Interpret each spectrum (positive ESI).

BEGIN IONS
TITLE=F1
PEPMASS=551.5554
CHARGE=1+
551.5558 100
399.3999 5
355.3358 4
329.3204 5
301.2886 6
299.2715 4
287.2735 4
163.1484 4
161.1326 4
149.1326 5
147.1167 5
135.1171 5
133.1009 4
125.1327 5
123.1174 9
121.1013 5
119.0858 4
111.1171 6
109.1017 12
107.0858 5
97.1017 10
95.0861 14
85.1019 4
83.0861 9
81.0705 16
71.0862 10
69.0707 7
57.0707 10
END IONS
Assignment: Tentative formulas, best first: C40H71+ (score 0.78, explains 77%). If C40H71+: peaks explained: 399.3999 C29H51+, 163.1484 C12H19+, 161.1326 C12H17+, 149.1326 C11H17+, 147.1167 C11H15+, 135.1171 C10H15+, 133.1009 C10H13+, 125.1327 C9H17+, 123.1174 C9H15+, 121.1013 C9H13+, 119.0858 C9H11+, 111.1171 C8H15+, 109.1017 C8H13+, 107.0858 C8H11+, 97.1017 C7H13+, 95.0861 C7H11+, 85.1019 C6H13+, 83.0861 C6H11+, 81.0705 C6H9+, 71.0862 C5H11+, 69.0707 C5H9+, 57.0707 C4H9+. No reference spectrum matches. Eluted at 28.3 min.

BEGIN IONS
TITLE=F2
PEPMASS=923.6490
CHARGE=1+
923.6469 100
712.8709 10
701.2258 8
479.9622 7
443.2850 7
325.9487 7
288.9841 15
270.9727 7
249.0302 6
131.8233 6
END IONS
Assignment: Best ion formula, uncertain: C47H98NaO11P2+. Another ion of the same compound would help confirm this. Eluted at 28.4 min.

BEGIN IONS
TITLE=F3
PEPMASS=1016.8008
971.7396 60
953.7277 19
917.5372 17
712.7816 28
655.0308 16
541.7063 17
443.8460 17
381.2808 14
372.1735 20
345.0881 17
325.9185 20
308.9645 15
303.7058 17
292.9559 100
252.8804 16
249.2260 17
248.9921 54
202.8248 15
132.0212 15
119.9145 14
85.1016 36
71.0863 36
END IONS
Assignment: Fragments with one fitting formula: 85.1016 C6H13+, 71.0863 C5H11+. Formula: undetermined. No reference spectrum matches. Eluted at 28.6 min.

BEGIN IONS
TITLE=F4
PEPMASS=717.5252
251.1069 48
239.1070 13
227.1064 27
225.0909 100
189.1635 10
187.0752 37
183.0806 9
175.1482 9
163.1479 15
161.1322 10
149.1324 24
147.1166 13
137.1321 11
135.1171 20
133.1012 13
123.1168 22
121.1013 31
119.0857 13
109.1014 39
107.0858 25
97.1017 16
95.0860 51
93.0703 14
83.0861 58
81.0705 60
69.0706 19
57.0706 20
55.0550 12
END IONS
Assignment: Fragments with one fitting formula: 135.1171 C10H15+, 133.1012 C10H13+, 121.1013 C9H13+, 119.0857 C9H11+, 109.1014 C8H13+, 107.0858 C8H11+, 97.1017 C7H13+, 95.0860 C7H11+, 93.0703 C7H9+, 83.0861 C6H11+, 81.0705 C6H9+, 69.0706 C5H9+, 57.0706 C4H9+, 55.0550 C4H7+. Formula: undetermined. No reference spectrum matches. Eluted at 28.6 min.

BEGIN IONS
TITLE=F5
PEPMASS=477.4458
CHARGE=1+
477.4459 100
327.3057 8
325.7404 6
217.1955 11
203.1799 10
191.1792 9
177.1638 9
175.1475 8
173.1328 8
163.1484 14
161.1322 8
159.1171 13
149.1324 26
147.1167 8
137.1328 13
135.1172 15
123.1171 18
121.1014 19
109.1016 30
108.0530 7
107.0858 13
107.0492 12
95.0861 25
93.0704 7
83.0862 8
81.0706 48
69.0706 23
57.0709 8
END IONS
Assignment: Fragments with one fitting formula: 173.1328 C13H17+, 163.1484 C12H19+, 159.1171 C12H15+, 137.1328 C10H17+, 135.1172 C10H15+, 123.1171 C9H15+, 121.1014 C9H13+, 109.1016 C8H13+, 107.0858 C8H11+, 107.0492 C7H7O+, 95.0861 C7H11+, 93.0704 C7H9+, 83.0862 C6H11+, 81.0706 C6H9+, 69.0706 C5H9+. Formula: undetermined. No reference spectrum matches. Eluted at 28.8 min.

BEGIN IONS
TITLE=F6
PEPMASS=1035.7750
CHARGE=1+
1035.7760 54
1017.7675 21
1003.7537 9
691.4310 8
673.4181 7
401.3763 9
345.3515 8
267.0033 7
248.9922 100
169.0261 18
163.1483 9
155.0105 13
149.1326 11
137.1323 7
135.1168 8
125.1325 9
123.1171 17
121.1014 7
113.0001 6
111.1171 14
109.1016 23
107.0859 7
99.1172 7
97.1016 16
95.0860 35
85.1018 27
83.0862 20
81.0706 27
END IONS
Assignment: Neutral losses: H2O to 1017.7675. Fragments with one fitting formula: 163.1483 C12H19+, 149.1326 C11H17+, 125.1325 C9H17+, 123.1171 C9H15+, 121.1014 C9H13+, 111.1171 C8H15+, 109.1016 C8H13+, 107.0859 C8H11+, 99.1172 C7H15+, 97.1016 C7H13+, 95.0860 C7H11+, 85.1018 C6H13+, 83.0862 C6H11+, 81.0706 C6H9+. Formula: undetermined. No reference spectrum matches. Eluted at 28.9 min.

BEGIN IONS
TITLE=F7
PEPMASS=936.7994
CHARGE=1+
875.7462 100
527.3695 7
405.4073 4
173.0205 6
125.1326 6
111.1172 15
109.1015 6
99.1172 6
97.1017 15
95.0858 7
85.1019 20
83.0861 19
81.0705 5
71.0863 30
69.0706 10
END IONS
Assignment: Fragments with one fitting formula: 125.1326 C9H17+, 111.1172 C8H15+, 109.1015 C8H13+, 99.1172 C7H15+, 97.1017 C7H13+, 95.0858 C7H11+, 85.1019 C6H13+, 83.0861 C6H11+, 71.0863 C5H11+, 69.0706 C5H9+. Formula: undetermined. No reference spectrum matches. Eluted at 28.9 min.

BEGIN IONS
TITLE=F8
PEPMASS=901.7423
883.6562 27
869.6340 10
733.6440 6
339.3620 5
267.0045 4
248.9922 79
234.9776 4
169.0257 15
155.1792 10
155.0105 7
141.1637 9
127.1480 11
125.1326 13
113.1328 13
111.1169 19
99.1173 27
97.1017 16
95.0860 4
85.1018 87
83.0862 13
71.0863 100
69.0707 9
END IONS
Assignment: Fragments with one fitting formula: 169.0257 C6H5N2O4+, 125.1326 C9H17+, 113.1328 C8H17+, 111.1169 C8H15+, 99.1173 C7H15+, 97.1017 C7H13+, 85.1018 C6H13+, 83.0862 C6H11+, 71.0863 C5H11+, 69.0707 C5H9+. Formula: undetermined. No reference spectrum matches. Eluted at 29.0 min.

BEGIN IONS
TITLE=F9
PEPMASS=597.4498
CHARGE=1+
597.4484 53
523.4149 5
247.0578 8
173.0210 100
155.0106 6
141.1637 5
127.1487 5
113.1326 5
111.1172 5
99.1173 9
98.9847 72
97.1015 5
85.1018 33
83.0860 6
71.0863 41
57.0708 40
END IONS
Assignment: C31H66O8P+; most likely C31H65O8P as [M+H]+. No structure assigned. Confidence 0.97. Eluted at 29.2 min.
Peaks: m/z 57.0708 C4H9+; m/z 71.0863 C5H11+; m/z 83.0860 C6H11+; m/z 85.1018 C6H13+; m/z 97.1015 C7H13+; m/z 98.9847 H4O4P+; m/z 99.1173 C7H15+; m/z 111.1172 C8H15+; m/z 113.1326 C8H17+; m/z 127.1487 C9H19+; m/z 141.1637 C10H21+; m/z 155.0106 C3H8O5P+; m/z 173.0210 C3H10O6P+; m/z 247.0578 C6H16O8P+; m/z 523.4149 C28H60O6P+ (C3H6O2 lost); m/z 597.4484 precursor

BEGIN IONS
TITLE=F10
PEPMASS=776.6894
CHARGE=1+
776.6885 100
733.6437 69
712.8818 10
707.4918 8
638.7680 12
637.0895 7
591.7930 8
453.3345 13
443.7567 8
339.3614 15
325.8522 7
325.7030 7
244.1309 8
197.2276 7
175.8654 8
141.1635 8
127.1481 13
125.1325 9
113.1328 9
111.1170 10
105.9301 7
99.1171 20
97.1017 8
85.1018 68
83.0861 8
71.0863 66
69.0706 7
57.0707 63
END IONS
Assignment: Ion formula C45H95NO6P+; adduct and structure open. Confidence 0.95. Eluted at 29.3 min.
Peaks: m/z 57.0707 C4H9+; m/z 69.0706 C5H9+; m/z 71.0863 C5H11+; m/z 83.0861 C6H11+; m/z 85.1018 C6H13+; m/z 97.1017 C7H13+; m/z 99.1171 C7H15+; m/z 111.1170 C8H15+; m/z 113.1328 C8H17+; m/z 125.1325 C9H17+; m/z 127.1481 C9H19+; m/z 141.1635 C10H21+; m/z 197.2276 C14H29+; m/z 244.1309 C8H23NO5P+; m/z 453.3345 C23H50O6P+; m/z 776.6885 precursor

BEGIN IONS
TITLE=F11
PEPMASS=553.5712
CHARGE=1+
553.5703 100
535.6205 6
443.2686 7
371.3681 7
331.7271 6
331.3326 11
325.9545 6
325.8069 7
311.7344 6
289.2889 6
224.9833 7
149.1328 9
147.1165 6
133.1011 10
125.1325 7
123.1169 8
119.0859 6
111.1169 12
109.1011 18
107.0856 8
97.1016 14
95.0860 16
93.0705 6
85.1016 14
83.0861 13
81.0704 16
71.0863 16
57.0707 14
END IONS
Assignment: Best ion formula, uncertain: C40H73+. Confidence 0.61. Eluted at 29.3 min.
Peaks: m/z 57.0707 C4H9+; m/z 71.0863 C5H11+; m/z 81.0704 C6H9+; m/z 83.0861 C6H11+; m/z 85.1016 C6H13+; m/z 93.0705 C7H9+; m/z 95.0860 C7H11+; m/z 97.1016 C7H13+; m/z 107.0856 C8H11+; m/z 109.1011 C8H13+; m/z 111.1169 C8H15+; m/z 119.0859 C9H11+; m/z 123.1169 C9H15+; m/z 125.1325 C9H17+; m/z 133.1011 C10H13+; m/z 147.1165 C11H15+; m/z 149.1328 C11H17+; m/z 371.3681 C27H47+; m/z 553.5703 precursor

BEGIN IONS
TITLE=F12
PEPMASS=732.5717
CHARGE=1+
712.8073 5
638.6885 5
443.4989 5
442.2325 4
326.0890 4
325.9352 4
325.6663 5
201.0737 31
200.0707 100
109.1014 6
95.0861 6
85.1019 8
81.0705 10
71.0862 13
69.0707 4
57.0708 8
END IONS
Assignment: Fragments with one fitting formula: 109.1014 C8H13+, 95.0861 C7H11+, 85.1019 C6H13+, 81.0705 C6H9+, 71.0862 C5H11+. Formula: undetermined. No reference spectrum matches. Eluted at 29.3 min.

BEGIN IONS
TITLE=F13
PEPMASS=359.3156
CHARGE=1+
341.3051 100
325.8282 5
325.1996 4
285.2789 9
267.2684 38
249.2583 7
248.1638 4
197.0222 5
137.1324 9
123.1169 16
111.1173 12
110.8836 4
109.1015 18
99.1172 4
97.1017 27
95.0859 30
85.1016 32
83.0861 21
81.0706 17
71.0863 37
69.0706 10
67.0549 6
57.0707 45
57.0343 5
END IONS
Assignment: Likely the lipid MG 18:0 (C21H42O4, [M+H]+). Confidence 0.75. Eluted at 29.4 min.
Peaks: m/z 57.0343 C3H5O+; m/z 57.0707 C4H9+; m/z 67.0549 C5H7+; m/z 69.0706 C5H9+; m/z 71.0863 C5H11+; m/z 81.0706 C6H9+; m/z 83.0861 C6H11+; m/z 85.1016 C6H13+; m/z 95.0859 C7H11+; m/z 97.1017 C7H13+; m/z 99.1172 C7H15+; m/z 109.1015 C8H13+; m/z 111.1173 C8H15+; m/z 123.1169 C9H15+; m/z 137.1324 C10H17+; m/z 249.2583 C18H33+; m/z 267.2684 C18H35O+ (C3H8O3 lost)

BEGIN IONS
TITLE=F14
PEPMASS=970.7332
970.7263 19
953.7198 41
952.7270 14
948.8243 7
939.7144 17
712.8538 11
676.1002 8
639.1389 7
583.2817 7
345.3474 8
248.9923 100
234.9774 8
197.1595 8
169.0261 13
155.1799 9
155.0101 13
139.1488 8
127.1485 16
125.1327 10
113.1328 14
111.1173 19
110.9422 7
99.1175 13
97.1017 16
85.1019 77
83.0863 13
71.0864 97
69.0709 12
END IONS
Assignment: Neutral losses: H2O to 952.7270. Fragments with one fitting formula: 155.1799 C11H23+, 139.1488 C10H19+, 127.1485 C9H19+, 125.1327 C9H17+, 113.1328 C8H17+, 111.1173 C8H15+, 99.1175 C7H15+, 97.1017 C7H13+, 85.1019 C6H13+, 83.0863 C6H11+, 71.0864 C5H11+. Formula: undetermined. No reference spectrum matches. Eluted at 29.4 min.

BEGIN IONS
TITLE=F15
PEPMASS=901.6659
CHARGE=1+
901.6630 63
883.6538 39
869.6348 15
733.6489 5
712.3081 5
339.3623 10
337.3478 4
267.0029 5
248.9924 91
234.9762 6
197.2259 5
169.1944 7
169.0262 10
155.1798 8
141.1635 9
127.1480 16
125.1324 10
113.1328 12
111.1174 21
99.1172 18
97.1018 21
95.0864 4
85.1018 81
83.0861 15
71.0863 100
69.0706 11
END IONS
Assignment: Fragments with one fitting formula: 155.1798 C11H23+, 125.1324 C9H17+, 113.1328 C8H17+, 111.1174 C8H15+, 99.1172 C7H15+, 97.1018 C7H13+, 85.1018 C6H13+, 83.0861 C6H11+, 71.0863 C5H11+, 69.0706 C5H9+. Formula: undetermined. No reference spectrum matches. Eluted at 29.4 min.

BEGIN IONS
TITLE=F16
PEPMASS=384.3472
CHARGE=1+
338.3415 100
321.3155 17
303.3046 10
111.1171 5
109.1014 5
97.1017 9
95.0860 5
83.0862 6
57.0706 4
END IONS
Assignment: Ion formula C23H46NO3+; adduct and structure open. Eluted at 29.4 min.

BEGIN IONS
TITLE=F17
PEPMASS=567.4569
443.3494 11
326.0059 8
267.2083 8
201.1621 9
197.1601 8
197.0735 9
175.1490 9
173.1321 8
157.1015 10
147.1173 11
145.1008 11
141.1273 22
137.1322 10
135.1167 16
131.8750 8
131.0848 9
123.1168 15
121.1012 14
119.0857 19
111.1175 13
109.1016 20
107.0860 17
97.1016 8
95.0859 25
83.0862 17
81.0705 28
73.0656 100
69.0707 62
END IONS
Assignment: Best ion formula, uncertain: C41H59O+. Confidence 0.57. Eluted at 29.7 min.
Possible structures for C41H58O [M+H]+ (probability): COC(C)(C)CCCC(C)=CC=CC(C)=CC=CC(C)=CC=CC=C(C)C=CC=C(C)C=CC=C(C)C=CC=C(C)C 0.16; none of these 0.84
Peaks: m/z 69.0707 C5H9+; m/z 73.0656 C4H9O+; m/z 81.0705 C6H9+; m/z 83.0862 C6H11+; m/z 95.0859 C7H11+; m/z 97.1016 C7H13+; m/z 107.0860 C8H11+; m/z 109.1016 C8H13+; m/z 111.1175 C8H15+; m/z 119.0857 C9H11+; m/z 121.1012 C9H13+; m/z 123.1168 C9H15+; m/z 135.1167 C10H15+; m/z 137.1322 C10H17+; m/z 141.1273 C9H17O+; m/z 145.1008 C11H13+; m/z 147.1173 C11H15+; m/z 157.1015 C12H13+; m/z 175.1490 C13H19+

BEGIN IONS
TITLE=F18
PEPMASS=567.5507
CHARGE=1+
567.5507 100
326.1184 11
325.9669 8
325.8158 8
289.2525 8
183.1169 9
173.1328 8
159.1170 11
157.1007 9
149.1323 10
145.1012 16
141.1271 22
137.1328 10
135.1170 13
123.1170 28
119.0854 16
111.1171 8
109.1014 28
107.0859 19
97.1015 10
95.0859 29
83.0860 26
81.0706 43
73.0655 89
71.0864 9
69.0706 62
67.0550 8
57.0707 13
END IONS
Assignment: Tentative formulas, best first: C40H71O+ (score 0.76, explains 76%). The first would be C40H70O as [M+H]+. If C40H71O+: assigned ions: 183.1169 C14H15+, 173.1328 C13H17+, 159.1170 C12H15+, 149.1323 C11H17+, 145.1012 C11H13+, 141.1271 C9H17O+, 137.1328 C10H17+, 135.1170 C10H15+, 123.1170 C9H15+, 119.0854 C9H11+, 111.1171 C8H15+, 109.1014 C8H13+, 107.0859 C8H11+, 97.1015 C7H13+, 95.0859 C7H11+, 83.0860 C6H11+, 81.0706 C6H9+, 73.0655 C4H9O+, 71.0864 C5H11+, 69.0706 C5H9+, 67.0550 C5H7+, 57.0707 C4H9+. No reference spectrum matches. Eluted at 29.8 min.

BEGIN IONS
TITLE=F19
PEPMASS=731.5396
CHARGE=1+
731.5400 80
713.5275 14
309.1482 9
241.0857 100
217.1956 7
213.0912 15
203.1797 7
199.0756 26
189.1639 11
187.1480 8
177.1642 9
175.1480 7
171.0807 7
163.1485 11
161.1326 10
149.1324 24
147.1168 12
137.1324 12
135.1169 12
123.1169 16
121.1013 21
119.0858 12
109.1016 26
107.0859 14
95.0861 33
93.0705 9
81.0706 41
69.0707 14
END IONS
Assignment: Fragments with one fitting formula: 163.1485 C12H19+, 161.1326 C12H17+, 135.1169 C10H15+, 123.1169 C9H15+, 121.1013 C9H13+, 119.0858 C9H11+, 109.1016 C8H13+, 107.0859 C8H11+, 95.0861 C7H11+, 93.0705 C7H9+, 81.0706 C6H9+, 69.0707 C5H9+. Formula: undetermined. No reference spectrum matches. Eluted at 30.6 min.

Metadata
Organism or sample type: Natronolimnobius baerhuensis
Acquired on: Q Exactive
Study design: Intact polar lipids of haloarchaea isolated from hypersaline lakes were profiled by LC-MS/MS. Each species or strain was run once, so the design compares organisms without replicates.
Sample metadata: strain: JCM 12253; material: archaeal cells, intact polar lipids
Title: Lipidome of archaea From Hypersaline Lakes1
Tags: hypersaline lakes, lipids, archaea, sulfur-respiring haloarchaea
